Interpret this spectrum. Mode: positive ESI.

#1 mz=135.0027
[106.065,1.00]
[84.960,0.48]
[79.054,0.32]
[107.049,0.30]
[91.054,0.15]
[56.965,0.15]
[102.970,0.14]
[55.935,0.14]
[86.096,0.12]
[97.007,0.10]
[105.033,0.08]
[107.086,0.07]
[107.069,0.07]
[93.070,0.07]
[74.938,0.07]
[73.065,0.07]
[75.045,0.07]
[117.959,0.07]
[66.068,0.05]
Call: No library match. No formula scored well. Eluted at 84 s.
